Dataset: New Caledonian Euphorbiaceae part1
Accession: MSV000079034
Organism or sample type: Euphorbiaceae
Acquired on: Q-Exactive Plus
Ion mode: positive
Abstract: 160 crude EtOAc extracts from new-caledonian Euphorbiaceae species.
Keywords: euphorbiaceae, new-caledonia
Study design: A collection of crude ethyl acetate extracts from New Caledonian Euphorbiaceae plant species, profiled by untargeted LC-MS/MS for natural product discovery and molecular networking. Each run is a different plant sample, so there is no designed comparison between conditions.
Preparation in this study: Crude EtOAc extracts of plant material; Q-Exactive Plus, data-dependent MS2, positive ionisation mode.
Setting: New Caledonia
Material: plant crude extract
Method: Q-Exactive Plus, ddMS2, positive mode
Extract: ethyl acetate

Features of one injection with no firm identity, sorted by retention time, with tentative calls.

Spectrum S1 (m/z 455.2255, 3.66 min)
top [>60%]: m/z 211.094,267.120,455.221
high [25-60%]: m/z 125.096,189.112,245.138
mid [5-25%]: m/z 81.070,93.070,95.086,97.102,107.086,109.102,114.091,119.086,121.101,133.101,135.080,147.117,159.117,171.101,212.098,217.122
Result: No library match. No formula scored well. Fragments with one fitting formula: 119.086 C9H11+, 109.102 C8H13+, 107.086 C8H11+, 97.102 C7H13+, 95.086 C7H11+, 93.070 C7H9+, 81.070 C6H9+.

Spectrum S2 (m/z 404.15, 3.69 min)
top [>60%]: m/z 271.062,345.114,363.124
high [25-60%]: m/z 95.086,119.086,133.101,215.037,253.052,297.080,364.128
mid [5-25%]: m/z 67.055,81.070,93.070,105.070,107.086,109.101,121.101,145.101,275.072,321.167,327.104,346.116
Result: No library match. No formula scored well. Fragments with one fitting formula: 119.086 C9H11+, 109.101 C8H13+, 107.086 C8H11+, 105.070 C8H9+, 95.086 C7H11+, 93.070 C7H9+, 81.070 C6H9+, 67.055 C5H7+.

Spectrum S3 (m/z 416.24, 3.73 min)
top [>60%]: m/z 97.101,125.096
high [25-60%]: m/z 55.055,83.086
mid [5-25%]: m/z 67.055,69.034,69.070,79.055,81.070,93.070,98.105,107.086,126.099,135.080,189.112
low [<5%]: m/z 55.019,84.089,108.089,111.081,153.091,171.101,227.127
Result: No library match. No formula scored well. Fragments with one fitting formula: 107.086 C8H11+, 97.101 C7H13+, 93.070 C7H9+, 83.086 C6H11+, 81.070 C6H9+, 79.055 C6H7+, 69.070 C5H9+, 69.034 C4H5O+, 67.055 C5H7+, 55.055 C4H7+.

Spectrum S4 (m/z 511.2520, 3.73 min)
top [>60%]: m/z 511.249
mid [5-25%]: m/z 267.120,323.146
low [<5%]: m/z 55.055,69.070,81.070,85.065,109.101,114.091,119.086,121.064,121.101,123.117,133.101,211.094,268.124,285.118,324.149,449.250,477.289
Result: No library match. No formula scored well. Fragments with one fitting formula: 119.086 C9H11+, 81.070 C6H9+.

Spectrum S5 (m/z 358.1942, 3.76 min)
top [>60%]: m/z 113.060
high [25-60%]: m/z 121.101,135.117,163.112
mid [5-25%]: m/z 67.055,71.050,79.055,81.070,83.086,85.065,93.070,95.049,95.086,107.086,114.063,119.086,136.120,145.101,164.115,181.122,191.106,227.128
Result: Tentative composition C18H29O7+. What was isolated is the M+1 isotope of that ion. (p = 0.84)

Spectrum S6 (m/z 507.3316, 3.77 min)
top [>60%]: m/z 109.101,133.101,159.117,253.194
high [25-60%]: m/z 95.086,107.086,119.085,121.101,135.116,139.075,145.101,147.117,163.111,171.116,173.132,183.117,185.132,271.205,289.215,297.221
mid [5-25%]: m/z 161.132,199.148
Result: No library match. No formula scored well. Fragments with one fitting formula: 171.116 C13H15+, 161.132 C12H17+, 119.085 C9H11+, 109.101 C8H13+, 107.086 C8H11+, 95.086 C7H11+.

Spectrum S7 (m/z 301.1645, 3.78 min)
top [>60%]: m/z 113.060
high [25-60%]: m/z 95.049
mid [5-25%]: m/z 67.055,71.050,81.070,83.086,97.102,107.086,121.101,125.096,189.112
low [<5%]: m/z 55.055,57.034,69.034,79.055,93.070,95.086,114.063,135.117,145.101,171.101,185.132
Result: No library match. No formula scored well. Fragments with one fitting formula: 107.086 C8H11+, 97.102 C7H13+, 95.049 C6H7O+, 83.086 C6H11+, 81.070 C6H9+, 71.050 C4H7O+, 67.055 C5H7+.

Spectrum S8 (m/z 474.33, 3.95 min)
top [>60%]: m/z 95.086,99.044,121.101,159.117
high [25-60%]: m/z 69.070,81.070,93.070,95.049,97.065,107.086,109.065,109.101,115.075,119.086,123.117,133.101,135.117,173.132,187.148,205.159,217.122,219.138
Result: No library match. No formula scored well. Fragments with one fitting formula: 173.132 C13H17+, 119.086 C9H11+, 109.101 C8H13+, 107.086 C8H11+, 99.044 C5H7O2+, 97.065 C6H9O+, 95.086 C7H11+, 95.049 C6H7O+, 93.070 C7H9+, 81.070 C6H9+, 69.070 C5H9+.

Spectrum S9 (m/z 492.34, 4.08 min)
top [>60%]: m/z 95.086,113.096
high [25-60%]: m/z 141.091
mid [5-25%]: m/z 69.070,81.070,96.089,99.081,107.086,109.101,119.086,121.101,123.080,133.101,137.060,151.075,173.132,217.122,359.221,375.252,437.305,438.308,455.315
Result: Composition C29H47O6+; not identified further. What was isolated is the M+1 isotope of that ion. (p = 0.95)

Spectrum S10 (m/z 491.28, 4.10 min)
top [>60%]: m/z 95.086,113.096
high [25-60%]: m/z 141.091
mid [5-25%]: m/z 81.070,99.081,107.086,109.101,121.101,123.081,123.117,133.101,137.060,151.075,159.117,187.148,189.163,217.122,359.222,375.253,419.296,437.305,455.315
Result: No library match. No formula scored well. Fragments with one fitting formula: 109.101 C8H13+, 107.086 C8H11+, 99.081 C6H11O+, 95.086 C7H11+, 81.070 C6H9+.

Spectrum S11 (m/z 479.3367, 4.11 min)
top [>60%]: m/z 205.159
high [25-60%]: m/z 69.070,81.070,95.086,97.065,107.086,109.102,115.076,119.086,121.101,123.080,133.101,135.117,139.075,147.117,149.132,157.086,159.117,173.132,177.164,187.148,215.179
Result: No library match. No formula scored well. Fragments with one fitting formula: 173.132 C13H17+, 149.132 C11H17+, 119.086 C9H11+, 109.102 C8H13+, 107.086 C8H11+, 97.065 C6H9O+, 95.086 C7H11+, 81.070 C6H9+, 69.070 C5H9+.

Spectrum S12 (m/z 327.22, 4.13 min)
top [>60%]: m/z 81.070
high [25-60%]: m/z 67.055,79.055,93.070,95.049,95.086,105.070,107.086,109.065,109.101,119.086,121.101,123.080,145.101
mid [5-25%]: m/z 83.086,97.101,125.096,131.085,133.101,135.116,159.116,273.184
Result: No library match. No formula scored well. Fragments with one fitting formula: 119.086 C9H11+, 109.101 C8H13+, 107.086 C8H11+, 105.070 C8H9+, 97.101 C7H13+, 95.086 C7H11+, 95.049 C6H7O+, 93.070 C7H9+, 83.086 C6H11+, 81.070 C6H9+, 79.055 C6H7+, 67.055 C5H7+.

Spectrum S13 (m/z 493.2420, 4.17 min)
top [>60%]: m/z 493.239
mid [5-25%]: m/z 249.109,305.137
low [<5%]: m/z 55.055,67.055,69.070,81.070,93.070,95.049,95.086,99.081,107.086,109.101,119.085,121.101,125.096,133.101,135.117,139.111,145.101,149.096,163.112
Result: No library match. No formula scored well. Fragments with one fitting formula: 119.085 C9H11+, 109.101 C8H13+, 107.086 C8H11+, 99.081 C6H11O+, 95.086 C7H11+, 93.070 C7H9+, 81.070 C6H9+, 69.070 C5H9+, 67.055 C5H7+, 55.055 C4H7+.

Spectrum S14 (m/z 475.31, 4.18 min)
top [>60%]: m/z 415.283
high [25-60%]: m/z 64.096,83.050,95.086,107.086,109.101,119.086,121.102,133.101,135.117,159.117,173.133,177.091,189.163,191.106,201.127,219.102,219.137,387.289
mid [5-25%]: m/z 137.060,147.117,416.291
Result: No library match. No formula scored well. Fragments with one fitting formula: 173.133 C13H17+, 119.086 C9H11+, 109.101 C8H13+, 107.086 C8H11+, 95.086 C7H11+, 83.050 C5H7O+.

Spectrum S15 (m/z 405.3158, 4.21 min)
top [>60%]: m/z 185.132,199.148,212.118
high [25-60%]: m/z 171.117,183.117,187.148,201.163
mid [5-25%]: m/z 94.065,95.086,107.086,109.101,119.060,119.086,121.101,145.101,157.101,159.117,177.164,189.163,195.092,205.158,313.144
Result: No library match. No formula scored well. Fragments with one fitting formula: 171.117 C13H15+, 157.101 C12H13+, 119.086 C9H11+, 119.060 C7H7N2+, 109.101 C8H13+, 107.086 C8H11+, 95.086 C7H11+, 94.065 C6H8N+.
